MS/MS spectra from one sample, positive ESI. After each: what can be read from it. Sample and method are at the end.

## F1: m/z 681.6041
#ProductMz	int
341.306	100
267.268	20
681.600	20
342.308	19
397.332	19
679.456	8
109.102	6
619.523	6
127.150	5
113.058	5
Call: Fragments: 397.332 C24H45O4+, 341.306 C21H41O3+, 267.268 C18H35O+, 109.102 C8H13+. Ion formula probably C42H81O6+. Likely class: Glycerolipids. Retention 11.2 min.

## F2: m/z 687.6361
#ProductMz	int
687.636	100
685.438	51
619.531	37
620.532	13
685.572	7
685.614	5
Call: Ion formula C42H84N2NaO3+; adduct and structure open. Another ion of the same compound would help confirm this. Retention 11.4 min.

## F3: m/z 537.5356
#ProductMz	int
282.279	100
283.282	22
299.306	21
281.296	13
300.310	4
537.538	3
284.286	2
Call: Fragment formulas: 299.306 C18H39N2O+, 282.279 C18H36NO+, 281.296 C18H37N2+. Tentatively N-[2-(hexadecanoylamino)ethyl]hexadecanamide, CCCCCCCCCCCCCCCC(=O)NCCNC(=O)CCCCCCCCCCCCCCC or a related isomer (C34H68N2O2, [M+H]+). Likely class: Fatty Acyls. Retention 12.0 min.
Structure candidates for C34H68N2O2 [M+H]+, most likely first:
N-[2-(hexadecanoylamino)ethyl]hexadecanamide, CCCCCCCCCCCCCCCC(=O)NCCNC(=O)CCCCCCCCCCCCCCC (0.68)
other (0.32)

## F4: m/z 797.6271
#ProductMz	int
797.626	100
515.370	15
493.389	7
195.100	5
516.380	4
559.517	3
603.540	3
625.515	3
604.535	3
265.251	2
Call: Fragment formulas: 625.515 C39H70NaO4+, 603.540 C39H71O4+, 195.100 C9H16NaO3+. Ion formula probably C48H86NaO7+. Retention 12.1 min.

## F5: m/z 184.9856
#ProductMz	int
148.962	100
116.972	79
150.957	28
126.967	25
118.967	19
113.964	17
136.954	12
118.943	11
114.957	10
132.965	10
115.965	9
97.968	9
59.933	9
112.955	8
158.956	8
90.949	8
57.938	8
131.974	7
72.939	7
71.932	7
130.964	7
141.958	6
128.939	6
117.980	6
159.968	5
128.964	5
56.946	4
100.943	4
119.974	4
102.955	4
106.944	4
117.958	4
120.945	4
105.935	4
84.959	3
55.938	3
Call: Likely inorganic or metal-containing ion. Retention 13.2 min.

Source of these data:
Mass spectrometer: maXis
Study design: Beverage samples (teas, coffees, juices, sodas, milks, beers, wines, fermented drinks) were profiled by untargeted LC-MS/MS after ethanol extraction. The study catalogues food metabolomes for a food ontology; there is no treatment design.
Run type: blank
Method: C18 UHPLC, positive mode, maXis Impact
Dataset: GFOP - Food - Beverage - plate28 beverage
Tags: food, beverage, GFOP
